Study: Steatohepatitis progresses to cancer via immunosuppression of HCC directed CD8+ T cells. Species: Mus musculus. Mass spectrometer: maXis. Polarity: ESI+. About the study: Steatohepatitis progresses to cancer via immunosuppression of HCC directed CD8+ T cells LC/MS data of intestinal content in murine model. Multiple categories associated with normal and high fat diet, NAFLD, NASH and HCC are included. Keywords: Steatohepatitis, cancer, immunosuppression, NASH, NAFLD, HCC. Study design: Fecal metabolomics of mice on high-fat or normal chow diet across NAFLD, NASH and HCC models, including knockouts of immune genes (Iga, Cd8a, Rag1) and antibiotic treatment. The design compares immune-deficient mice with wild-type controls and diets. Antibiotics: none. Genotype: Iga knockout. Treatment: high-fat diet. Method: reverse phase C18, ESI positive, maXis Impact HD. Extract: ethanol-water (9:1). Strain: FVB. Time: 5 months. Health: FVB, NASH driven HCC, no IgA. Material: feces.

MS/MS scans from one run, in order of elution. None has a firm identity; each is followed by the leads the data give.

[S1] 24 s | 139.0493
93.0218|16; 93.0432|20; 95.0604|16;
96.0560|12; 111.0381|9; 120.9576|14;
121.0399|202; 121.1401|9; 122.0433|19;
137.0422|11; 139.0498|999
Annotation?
Likely Urocanic acid, O=C(O)C=Cc1cnc[nH]1 (C6H6N2O2, [M+H]+). Likely class: Azoles.
Peak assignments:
139.0498 C6H7N2O2+ (precursor)
121.0399 C6H5N2O+ loss of H2O
95.0604 C5H7N2+ loss of CO2
93.0432 C5H5N2+ loss of CH2O2
Possible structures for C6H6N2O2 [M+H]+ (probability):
0.88 Urocanic acid, O=C(O)C=Cc1cnc[nH]1
0.04 2-(1H-pyrimidin-6-ylidene)acetic acid, O=C(O)C=C1C=CN=CN1
0.08 none of these

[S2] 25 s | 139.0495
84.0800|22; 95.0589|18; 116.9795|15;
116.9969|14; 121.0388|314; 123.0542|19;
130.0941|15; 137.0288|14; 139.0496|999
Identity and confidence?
Likely Urocanic acid, O=C(O)C=Cc1cnc[nH]1 (C6H6N2O2, [M+H]+).
Peak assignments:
139.0496 C6H7N2O2+ (precursor)
121.0388 C6H5N2O+ loss of H2O
95.0589 C5H7N2+ loss of CO2
Possible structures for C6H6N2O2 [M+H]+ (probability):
0.87 Urocanic acid, O=C(O)C=Cc1cnc[nH]1
0.04 2-(1H-pyrimidin-6-ylidene)acetic acid, O=C(O)C=C1C=CN=CN1
0.09 none of these

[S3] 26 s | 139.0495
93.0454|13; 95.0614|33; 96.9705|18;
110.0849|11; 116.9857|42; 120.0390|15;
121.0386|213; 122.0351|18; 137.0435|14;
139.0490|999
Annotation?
Likely formula C6H6N2O2 ([M+H]+, ion C6H7N2O2+). This scan alone may not settle the call.
Peak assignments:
121.0386 C6H5N2O+ loss of H2O
95.0614 C5H7N2+ loss of CO2
93.0454 C5H5N2+ loss of CH2O2
Possible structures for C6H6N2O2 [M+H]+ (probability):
0.32 Urocanic acid, O=C(O)C=Cc1cnc[nH]1
0.68 none of these
